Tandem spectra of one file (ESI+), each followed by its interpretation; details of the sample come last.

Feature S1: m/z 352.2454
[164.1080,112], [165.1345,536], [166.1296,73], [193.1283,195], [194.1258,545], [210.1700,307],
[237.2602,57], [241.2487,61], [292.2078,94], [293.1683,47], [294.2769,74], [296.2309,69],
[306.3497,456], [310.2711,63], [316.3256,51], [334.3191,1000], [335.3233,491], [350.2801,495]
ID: Tentative composition C18H35NNaO4+. A better scan would help confirm this. Much of the strong signal is not assigned to this ion. Retention time: 17.9 min.

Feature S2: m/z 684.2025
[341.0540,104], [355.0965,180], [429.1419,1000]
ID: Likely siloxane background ion. A better scan would help confirm this. Estimated probability 0.93. Retention time: 18.1 min.

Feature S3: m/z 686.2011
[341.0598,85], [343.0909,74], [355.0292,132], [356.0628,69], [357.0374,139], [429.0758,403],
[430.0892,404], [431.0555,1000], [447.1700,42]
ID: Likely siloxane background ion. A better scan would help confirm this. Estimated probability 0.93. Retention time: 18.2 min.

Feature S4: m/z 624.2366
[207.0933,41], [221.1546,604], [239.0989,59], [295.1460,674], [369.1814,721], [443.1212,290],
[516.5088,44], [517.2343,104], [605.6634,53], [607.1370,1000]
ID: Likely siloxane background ion. A better scan would help confirm this. Estimated probability 0.93. Retention time: 18.5 min.

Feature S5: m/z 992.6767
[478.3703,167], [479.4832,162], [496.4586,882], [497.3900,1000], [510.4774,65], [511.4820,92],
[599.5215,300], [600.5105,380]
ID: The ion is C48H101N2O14P2+. What was isolated is the M+1 isotope of that ion. Estimated probability 0.91. Retention time: 18.9 min.

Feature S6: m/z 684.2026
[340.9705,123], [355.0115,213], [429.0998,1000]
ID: Likely siloxane background ion. A better scan would help confirm this. Estimated probability 0.93. Retention time: 19.1 min.

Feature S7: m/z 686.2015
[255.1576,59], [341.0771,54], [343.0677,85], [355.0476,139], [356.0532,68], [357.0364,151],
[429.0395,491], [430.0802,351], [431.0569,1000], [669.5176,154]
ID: Likely siloxane background ion. A better scan would help confirm this. Estimated probability 0.93. Retention time: 19.2 min.

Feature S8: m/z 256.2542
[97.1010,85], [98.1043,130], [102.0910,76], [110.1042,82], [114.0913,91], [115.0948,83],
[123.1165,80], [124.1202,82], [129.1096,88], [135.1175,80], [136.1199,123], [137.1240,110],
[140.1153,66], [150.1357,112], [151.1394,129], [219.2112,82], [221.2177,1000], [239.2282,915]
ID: Precursor loses NH3 to 239.2282, H2O + NH3 to 221.2177. Retention time: 19.4 min.

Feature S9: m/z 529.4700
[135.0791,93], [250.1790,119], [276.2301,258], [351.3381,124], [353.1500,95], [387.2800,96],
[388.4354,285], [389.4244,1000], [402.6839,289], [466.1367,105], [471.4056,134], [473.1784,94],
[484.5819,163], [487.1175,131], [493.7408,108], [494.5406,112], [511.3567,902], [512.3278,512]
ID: Tentative composition C32H62N2NaO2+. This ion alone may not settle the call. Retention time: 19.5 min.

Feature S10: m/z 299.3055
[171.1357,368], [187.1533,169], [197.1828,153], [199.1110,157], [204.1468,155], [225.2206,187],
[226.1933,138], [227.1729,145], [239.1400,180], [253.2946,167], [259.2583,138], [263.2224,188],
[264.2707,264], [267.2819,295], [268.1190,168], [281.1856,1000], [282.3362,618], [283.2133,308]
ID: Tentative composition C18H39N2O+. A better scan would help confirm this. Retention time: 19.5 min.

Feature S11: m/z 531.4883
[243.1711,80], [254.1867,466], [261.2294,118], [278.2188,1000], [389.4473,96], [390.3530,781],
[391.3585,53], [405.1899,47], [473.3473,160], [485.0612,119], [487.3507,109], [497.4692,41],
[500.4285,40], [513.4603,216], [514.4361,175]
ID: Tentative composition C34H63N2O2+. A better scan would help confirm this. Much of the strong signal is not assigned to this ion. Retention time: 19.5 min.

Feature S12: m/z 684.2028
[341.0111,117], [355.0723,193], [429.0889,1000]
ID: Likely siloxane background ion. A better scan would help confirm this. Estimated probability 0.93. Retention time: 20.2 min.

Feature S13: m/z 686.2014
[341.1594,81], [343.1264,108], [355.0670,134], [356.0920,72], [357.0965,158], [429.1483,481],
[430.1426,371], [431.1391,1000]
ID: Likely siloxane background ion. A better scan would help confirm this. Estimated probability 0.93. Retention time: 20.4 min.

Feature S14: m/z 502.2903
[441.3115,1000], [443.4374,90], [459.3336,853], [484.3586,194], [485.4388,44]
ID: Tentative composition C23H46NNaO7P+. A better scan would help confirm this. Much of the strong signal is not assigned to this ion. Retention time: 20.5 min.

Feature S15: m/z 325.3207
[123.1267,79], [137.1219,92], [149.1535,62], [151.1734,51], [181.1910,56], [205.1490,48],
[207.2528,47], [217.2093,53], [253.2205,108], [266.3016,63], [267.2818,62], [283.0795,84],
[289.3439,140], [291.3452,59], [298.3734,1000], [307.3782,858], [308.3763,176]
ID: The ion is C20H41N2O+. A better scan would help confirm this. Retention time: 21.0 min.

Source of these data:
Organism: Homo sapiens
Acquired on: LTQ Orbitrap Velos
Study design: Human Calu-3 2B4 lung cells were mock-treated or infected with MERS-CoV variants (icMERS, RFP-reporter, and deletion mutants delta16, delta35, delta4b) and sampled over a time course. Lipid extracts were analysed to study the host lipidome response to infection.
Sample metadata: treatment: mock infection; material: Calu-3 2B4 cells; time: 3 hours; method: lipidomics, positive mode
Title: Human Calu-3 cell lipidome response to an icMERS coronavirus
